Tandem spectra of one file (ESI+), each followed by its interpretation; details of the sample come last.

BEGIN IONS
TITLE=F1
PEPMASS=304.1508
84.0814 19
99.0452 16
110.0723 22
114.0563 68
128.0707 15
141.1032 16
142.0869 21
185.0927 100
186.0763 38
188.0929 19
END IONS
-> [M+H]+ of C12H21N3O6; best candidate, uncertain: Nicotianamine, NC(CCNC(CCN1CCC1C(=O)O)C(=O)O)C(=O)O. Likely class: Carboxylic acids and derivatives. Observed at 0.3 min.
Peak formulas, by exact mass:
  84.0814 = C5H10N+
  99.0452 = C5H7O2+
  110.0723 = C5H8N3+
  114.0563 = C5H8NO2+
  128.0707 = C6H10NO2+
  141.1032 = C7H13N2O+
  142.0869 = C7H12NO2+
  185.0927 = C8H13N2O3+
  186.0763 = C8H12NO4+
  188.0929 = C8H14NO4+
Candidates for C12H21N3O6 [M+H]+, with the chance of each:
  Nicotianamine, NC(CCNC(CCN1CCC1C(=O)O)C(=O)O)C(=O)O, p=54%
  none of these, p=46%

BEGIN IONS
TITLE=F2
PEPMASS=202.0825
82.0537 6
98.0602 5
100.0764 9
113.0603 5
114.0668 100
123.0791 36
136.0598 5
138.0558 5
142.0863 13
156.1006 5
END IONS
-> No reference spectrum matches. Candidate ion formulas, none certain: C7H12N3O4+, score 0.80. The first would be C7H11N3O4 as [M+H]+. Under C7H12N3O4+: fragments: 114.0668 C4H8N3O+, 113.0603 C6H9O2+, 100.0764 C5H10NO+, 98.0602 C5H8NO+. Observed at 0.3 min.

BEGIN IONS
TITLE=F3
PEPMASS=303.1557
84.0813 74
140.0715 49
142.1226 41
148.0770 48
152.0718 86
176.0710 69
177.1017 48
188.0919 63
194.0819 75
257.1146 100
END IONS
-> Tentative composition C13H23N2O6+. This ion alone may not settle the call. Observed at 0.3 min.
Peak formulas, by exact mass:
  84.0813 = C5H10N+
  140.0715 = C7H10NO2+
  142.1226 = C8H16NO+
  148.0770 = C9H10NO+
  152.0718 = C8H10NO2+
  176.0710 = C10H10NO2+
  188.0919 = C8H14NO4+
  194.0819 = C10H12NO3+
  257.1146 = C11H17N2O5+

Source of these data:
Sample origin: Mus musculus
MS platform: maXis
Sample metadata: method: C18 reverse phase, positive ESI, Bruker maXis Impact; time: day 10; treatment: Salmonella infection; sex: female; extract: 50% methanol; health: healthy; material: feces
Dataset: SEED - Mouse Fecal Samples
Repository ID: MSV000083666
